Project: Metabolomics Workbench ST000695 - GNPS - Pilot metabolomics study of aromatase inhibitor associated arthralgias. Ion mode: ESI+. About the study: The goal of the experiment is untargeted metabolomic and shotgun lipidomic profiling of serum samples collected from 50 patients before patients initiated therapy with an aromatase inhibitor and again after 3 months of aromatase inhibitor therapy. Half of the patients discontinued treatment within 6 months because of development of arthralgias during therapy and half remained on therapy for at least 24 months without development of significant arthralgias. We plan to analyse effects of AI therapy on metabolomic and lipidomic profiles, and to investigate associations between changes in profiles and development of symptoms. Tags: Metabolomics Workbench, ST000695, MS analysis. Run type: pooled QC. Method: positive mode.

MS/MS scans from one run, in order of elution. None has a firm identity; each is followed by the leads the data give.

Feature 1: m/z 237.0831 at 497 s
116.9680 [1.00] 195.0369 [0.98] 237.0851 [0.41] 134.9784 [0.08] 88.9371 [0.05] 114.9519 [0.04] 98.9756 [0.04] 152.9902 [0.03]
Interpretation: Likely calcium adduct ion: CaC8H21O3S+.

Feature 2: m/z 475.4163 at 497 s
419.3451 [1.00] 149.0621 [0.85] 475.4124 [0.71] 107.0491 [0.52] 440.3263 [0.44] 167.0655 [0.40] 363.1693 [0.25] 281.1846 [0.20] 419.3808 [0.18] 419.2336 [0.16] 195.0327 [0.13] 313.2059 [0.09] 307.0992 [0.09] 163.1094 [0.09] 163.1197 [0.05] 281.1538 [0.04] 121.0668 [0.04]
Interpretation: Tentative composition C31H55O3+. A better scan would help confirm this. Some main peaks are unassigned, so the spectrum may be mixed.

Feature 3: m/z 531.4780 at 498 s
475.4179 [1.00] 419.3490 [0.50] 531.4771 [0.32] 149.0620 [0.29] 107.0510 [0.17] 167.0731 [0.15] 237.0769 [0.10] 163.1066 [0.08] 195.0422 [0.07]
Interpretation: The ion is C35H63O3+. A better scan would help confirm this.

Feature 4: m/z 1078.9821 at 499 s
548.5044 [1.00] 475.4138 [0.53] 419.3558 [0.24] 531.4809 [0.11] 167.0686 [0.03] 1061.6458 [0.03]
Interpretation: Tentative composition C70H128NO6+. Another ion of the same compound would help confirm this. Some main peaks are unassigned, so the spectrum may be mixed.

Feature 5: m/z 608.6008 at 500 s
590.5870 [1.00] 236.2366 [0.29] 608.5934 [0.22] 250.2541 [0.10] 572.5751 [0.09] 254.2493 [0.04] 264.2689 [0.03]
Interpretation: Tentatively the lipid Cer 39:1;O2 (C39H77NO3, [M+H]+).
Peak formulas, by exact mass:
- 608.5934: C39H78NO3+ (precursor)
- 590.5870: C39H76NO2+
- 572.5751: C39H74NO+
- 250.2541: C17H32N+
- 236.2366: C16H30N+

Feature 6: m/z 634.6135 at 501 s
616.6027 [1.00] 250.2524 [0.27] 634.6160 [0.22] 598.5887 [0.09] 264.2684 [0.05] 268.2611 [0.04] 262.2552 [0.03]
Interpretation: Ion C41H80NO3+, likely [M+H]+ of C41H79NO3; structure open.
Peak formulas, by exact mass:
- 634.6160: C41H80NO3+ (precursor)
- 616.6027: C41H78NO2+
- 264.2684: C18H34N+
- 250.2524: C17H32N+

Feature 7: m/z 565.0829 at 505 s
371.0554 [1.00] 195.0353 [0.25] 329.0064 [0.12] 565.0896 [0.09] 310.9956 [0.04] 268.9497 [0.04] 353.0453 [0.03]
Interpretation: Formula candidates: C16H27N2O16P2+ (94% of fragment height).

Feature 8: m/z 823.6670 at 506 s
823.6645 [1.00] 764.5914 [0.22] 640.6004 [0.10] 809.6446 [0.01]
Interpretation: The ion is C46H93N2NaO6P+.
Peak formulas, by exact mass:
- 823.6645: C46H93N2NaO6P+ (precursor)
- 764.5914: C43H84NNaO6P+

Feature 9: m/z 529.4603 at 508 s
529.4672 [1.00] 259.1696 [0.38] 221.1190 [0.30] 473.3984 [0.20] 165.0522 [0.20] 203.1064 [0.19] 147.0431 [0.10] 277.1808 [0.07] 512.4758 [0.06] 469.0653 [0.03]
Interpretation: [M+H]+ of C35H60O3; a weak lead is CCCCCCCCCCCCCCCCCCOC(=O)C=Cc1cc(C(C)(C)C)c(O)c(C(C)(C)C)c1 or something close to it.
Candidates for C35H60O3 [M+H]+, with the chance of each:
- CCCCCCCCCCCCCCCCCCOC(=O)C=Cc1cc(C(C)(C)C)c(O)c(C(C)(C)C)c1, p=0.67
- something else, p=0.33
Peak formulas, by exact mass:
- 529.4672: C35H61O3+ (precursor)
- 473.3984: C31H53O3+
- 277.1808: C17H25O3+
- 259.1696: C17H23O2+
- 221.1190: C13H17O3+
- 203.1064: C13H15O2+

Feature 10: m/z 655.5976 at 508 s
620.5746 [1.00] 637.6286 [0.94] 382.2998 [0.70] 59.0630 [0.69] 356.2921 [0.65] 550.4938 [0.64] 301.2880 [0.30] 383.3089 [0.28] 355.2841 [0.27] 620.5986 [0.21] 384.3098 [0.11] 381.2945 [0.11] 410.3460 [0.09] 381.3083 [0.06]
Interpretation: The ion is C39H79N2O5+. Another ion of the same compound would help confirm this.

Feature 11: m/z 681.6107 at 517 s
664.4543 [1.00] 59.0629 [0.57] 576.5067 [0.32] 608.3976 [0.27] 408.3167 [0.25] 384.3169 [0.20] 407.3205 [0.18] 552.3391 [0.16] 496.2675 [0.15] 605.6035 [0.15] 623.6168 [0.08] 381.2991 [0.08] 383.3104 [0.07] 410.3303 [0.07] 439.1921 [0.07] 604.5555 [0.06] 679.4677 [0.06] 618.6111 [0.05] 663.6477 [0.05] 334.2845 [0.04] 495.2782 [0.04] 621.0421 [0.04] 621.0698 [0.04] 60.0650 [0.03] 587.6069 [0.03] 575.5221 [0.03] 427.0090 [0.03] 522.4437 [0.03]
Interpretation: Tentative composition C41H81N2O5+. A better scan would help confirm this.

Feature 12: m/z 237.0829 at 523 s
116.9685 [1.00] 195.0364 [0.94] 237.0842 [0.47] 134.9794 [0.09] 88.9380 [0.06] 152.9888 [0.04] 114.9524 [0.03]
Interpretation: Likely calcium adduct ion: CaC8H21O3S+.

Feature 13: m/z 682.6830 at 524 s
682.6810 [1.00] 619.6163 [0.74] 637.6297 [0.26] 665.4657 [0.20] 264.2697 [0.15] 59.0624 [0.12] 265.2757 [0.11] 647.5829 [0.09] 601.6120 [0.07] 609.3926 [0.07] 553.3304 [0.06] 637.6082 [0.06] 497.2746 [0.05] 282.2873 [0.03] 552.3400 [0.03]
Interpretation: Formula candidates: C47H88NO+ (40% of fragment height). Losses from the precursor: C2H7N to 637.6297.

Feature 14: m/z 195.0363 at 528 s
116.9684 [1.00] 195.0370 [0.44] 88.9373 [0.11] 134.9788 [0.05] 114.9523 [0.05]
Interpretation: Likely inorganic or metal-containing ion.

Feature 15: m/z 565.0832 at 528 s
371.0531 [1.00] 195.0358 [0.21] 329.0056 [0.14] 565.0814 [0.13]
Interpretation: Formula candidates: C19H28NaO14P2+ (95% of fragment height).

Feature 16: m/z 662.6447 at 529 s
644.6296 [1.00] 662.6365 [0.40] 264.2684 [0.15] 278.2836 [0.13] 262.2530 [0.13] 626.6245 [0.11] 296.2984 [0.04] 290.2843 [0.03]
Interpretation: Tentative composition C43H84NO3+. A better scan would help confirm this.

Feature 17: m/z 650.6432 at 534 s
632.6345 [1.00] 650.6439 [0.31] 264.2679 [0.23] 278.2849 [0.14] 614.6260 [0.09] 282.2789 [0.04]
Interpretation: Tentatively the lipid Cer 42:1;O2 (C42H83NO3, [M+H]+).
Peak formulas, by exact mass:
- 650.6439: C42H84NO3+ (precursor)
- 632.6345: C42H82NO2+
- 614.6260: C42H80NO+
- 278.2849: C19H36N+
- 264.2679: C18H34N+

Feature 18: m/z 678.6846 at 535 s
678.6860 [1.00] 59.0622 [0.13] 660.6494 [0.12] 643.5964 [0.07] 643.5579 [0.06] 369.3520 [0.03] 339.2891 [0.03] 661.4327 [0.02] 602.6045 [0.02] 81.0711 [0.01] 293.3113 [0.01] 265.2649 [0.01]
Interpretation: Likely inorganic or metal-containing ion. A better scan would help confirm this.

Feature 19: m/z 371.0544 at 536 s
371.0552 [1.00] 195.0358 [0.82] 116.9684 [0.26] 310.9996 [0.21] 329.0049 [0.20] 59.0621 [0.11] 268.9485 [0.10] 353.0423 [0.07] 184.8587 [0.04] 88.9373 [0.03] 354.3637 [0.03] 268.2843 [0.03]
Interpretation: Likely metal adduct ion.
